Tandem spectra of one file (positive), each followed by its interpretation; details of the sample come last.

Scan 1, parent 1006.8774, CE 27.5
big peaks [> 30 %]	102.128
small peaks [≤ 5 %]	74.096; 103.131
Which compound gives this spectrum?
Tentative composition C65H116NO6+. (p = 0.82).

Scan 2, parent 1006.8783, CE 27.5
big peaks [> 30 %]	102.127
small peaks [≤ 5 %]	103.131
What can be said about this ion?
Tentative composition C65H116NO6+. (p = 0.82).

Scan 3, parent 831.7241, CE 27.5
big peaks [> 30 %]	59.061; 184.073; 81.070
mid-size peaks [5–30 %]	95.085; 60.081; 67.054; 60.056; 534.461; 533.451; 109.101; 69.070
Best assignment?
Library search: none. No formula scored well. Low-mass fragments fit 109.101 C8H13+, 95.085 C7H11+, 81.070 C6H9+, 69.070 C5H9+, 67.054 C5H7+, 60.081 C3H10N+, 59.061 C2H7N2+.

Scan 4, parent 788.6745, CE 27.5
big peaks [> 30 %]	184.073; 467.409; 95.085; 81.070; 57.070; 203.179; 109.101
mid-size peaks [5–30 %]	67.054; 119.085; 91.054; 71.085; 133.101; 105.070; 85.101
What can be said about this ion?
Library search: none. No formula scored well. Low-mass fragments fit 133.101 C10H13+, 119.085 C9H11+, 109.101 C8H13+, 105.070 C8H9+, 95.085 C7H11+, 91.054 C7H7+, 85.101 C6H13+, 81.070 C6H9+, 71.085 C5H11+, 67.054 C5H7+, 57.070 C4H9+. Commonly read as 91.054 (benzyl or tropylium), though other structures fit.

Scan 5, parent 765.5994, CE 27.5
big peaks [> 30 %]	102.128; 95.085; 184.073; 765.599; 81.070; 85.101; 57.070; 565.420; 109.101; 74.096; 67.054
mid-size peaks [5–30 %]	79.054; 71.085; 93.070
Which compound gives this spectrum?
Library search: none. No formula scored well. Low-mass fragments fit 109.101 C8H13+, 102.128 C6H16N+, 95.085 C7H11+, 93.070 C7H9+, 85.101 C6H13+, 81.070 C6H9+, 79.054 C6H7+, 74.096 C4H12N+, 71.085 C5H11+, 67.054 C5H7+, 57.070 C4H9+.

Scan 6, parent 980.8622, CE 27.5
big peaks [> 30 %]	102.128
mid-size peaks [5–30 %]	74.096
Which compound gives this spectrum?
Tentative composition C63H114NO6+. (p = 0.81).

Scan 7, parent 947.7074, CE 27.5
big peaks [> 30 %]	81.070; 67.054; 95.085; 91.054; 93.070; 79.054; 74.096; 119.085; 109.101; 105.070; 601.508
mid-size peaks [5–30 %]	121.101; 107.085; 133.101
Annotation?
Tentative composition C61H96NaO6+. (p = 0.71).
Annotated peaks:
  m/z 133.101 C10H13+
  m/z 121.101 C9H13+
  m/z 119.085 C9H11+
  m/z 109.101 C8H13+
  m/z 107.085 C8H11+
  m/z 105.070 C8H9+
  m/z 95.085 C7H11+
  m/z 93.070 C7H9+
  m/z 91.054 C7H7+
  m/z 81.070 C6H9+
  m/z 79.054 C6H7+
  m/z 67.054 C5H7+

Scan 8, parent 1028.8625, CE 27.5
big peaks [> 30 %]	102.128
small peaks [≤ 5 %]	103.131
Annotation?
Tentative composition C67H114NO6+. Class: Glycerolipids. (p = 0.68).

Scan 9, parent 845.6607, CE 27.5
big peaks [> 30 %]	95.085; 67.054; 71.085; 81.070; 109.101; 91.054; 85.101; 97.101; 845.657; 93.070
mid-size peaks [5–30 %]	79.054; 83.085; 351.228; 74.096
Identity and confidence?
Tentative composition C53H90NaO6+. (p = 0.74).
Annotated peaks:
  m/z 845.657 precursor
  m/z 351.228 C22H32NaO2+
  m/z 109.101 C8H13+
  m/z 97.101 C7H13+
  m/z 95.085 C7H11+
  m/z 93.070 C7H9+
  m/z 91.054 C7H7+
  m/z 85.101 C6H13+
  m/z 83.085 C6H11+
  m/z 81.070 C6H9+
  m/z 79.054 C6H7+
  m/z 71.085 C5H11+
  m/z 67.054 C5H7+

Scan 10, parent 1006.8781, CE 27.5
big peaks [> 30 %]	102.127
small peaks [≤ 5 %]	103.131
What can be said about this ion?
Tentative composition C65H116NO6+. (p = 0.82).

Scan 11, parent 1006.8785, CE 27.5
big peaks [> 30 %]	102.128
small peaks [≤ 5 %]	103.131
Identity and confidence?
Tentative composition C65H116NO6+. (p = 0.82).

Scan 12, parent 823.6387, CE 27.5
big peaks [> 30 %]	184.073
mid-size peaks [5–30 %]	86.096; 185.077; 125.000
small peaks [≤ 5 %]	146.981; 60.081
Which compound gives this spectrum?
Probably PC O-40:5, C48H88NO7P, as [M+H]+. What was isolated is the M+1 isotope of that ion. (p = 0.82).

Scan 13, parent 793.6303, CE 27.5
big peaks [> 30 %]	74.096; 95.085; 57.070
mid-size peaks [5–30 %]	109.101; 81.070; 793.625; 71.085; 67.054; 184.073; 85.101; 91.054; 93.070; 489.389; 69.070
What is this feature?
Ion formula C49H86NaO6+; adduct and structure open. This ion alone may not settle the call. (p = 0.95).
Annotated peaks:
  m/z 793.625 precursor
  m/z 489.389 C29H54NaO4+
  m/z 109.101 C8H13+
  m/z 95.085 C7H11+
  m/z 93.070 C7H9+
  m/z 91.054 C7H7+
  m/z 85.101 C6H13+
  m/z 81.070 C6H9+
  m/z 71.085 C5H11+
  m/z 69.070 C5H9+
  m/z 67.054 C5H7+
  m/z 57.070 C4H9+

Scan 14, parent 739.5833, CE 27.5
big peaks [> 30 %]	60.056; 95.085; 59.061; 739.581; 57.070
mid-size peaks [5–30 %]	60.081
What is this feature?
Tentative composition C45H80NaO6+. This ion alone may not settle the call.

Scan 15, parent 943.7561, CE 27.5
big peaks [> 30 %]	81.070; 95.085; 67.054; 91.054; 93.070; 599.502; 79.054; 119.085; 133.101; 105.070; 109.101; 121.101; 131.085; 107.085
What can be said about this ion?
Tentative composition C61H100NO6+.

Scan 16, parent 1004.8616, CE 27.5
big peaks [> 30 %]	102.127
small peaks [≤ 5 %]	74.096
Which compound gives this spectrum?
Tentative composition C65H114NO6+. (p = 0.77).
Annotated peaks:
  m/z 102.127 C6H16N+

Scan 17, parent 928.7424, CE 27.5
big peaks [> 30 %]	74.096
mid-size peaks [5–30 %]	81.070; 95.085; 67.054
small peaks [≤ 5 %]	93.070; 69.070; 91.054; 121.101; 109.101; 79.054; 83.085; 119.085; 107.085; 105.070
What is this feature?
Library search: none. No formula scored well. Low-mass fragments fit 95.085 C7H11+, 81.070 C6H9+, 74.096 C4H12N+, 67.054 C5H7+.

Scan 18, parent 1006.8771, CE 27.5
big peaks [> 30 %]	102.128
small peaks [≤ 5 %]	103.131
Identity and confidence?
Tentative composition C65H116NO6+. (p = 0.82).

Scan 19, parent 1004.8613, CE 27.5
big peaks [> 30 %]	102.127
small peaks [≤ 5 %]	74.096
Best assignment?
Tentative composition C65H114NO6+. (p = 0.77).
Annotated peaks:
  m/z 102.127 C6H16N+

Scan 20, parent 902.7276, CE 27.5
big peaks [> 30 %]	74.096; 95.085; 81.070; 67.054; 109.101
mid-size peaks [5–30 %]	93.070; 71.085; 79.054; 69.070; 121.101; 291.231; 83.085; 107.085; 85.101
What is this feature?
Tentative composition C57H98NaO6+. What was isolated is the M+1 isotope of that ion. (p = 0.79).

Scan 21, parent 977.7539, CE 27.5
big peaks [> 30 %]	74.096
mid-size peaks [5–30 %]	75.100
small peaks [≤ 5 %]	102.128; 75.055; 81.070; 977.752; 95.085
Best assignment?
Ion formula C63H102NaO6+; adduct and structure open. This ion alone may not settle the call. Some main peaks are unassigned, so the spectrum may be mixed.

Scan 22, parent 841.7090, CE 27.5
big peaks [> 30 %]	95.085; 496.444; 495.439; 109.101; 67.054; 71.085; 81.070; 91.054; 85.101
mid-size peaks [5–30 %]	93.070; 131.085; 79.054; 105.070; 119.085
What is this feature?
Tentative composition C53H94NO6+.

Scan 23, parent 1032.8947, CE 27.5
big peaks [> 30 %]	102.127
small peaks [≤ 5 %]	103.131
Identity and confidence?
Tentative composition C67H118NO6+. Class: Glycerolipids. (p = 0.68).

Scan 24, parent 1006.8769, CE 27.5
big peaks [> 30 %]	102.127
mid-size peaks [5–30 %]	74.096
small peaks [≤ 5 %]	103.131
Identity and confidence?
Tentative composition C65H116NO6+. (p = 0.82).

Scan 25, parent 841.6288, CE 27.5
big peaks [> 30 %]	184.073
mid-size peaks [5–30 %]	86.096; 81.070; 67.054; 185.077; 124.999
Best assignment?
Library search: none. No formula scored well. Low-mass fragments fit 86.096 C5H12N+, 81.070 C6H9+, 67.054 C5H7+.

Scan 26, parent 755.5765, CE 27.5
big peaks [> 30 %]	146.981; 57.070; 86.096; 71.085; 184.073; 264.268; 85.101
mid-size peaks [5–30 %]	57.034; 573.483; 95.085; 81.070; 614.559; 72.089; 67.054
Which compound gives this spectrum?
Tentative composition C43H81NO7P+. Class: Glycerophospholipids. What was isolated is the M+1 isotope of that ion. (p = 0.82).

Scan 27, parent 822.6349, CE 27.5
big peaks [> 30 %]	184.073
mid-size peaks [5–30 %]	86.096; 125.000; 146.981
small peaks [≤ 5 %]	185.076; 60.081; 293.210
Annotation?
Probably PC O-40:5, C48H88NO7P, as [M+H]+. (p = 0.89).
Annotated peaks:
  m/z 125.000 C2H6O4P+
  m/z 86.096 C5H12N+

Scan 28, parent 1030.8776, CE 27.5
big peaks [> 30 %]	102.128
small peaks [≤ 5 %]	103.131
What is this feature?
Tentative composition C67H116NO6+. Class: Glycerolipids. (p = 0.68).

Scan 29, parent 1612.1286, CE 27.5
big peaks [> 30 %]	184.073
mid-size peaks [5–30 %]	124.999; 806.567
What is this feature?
Probably PC 38:6, C46H80NO8P, as [2M+H]+. This ion alone may not settle the call. (p = 0.83).
Annotated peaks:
  m/z 124.999 C2H6O4P+
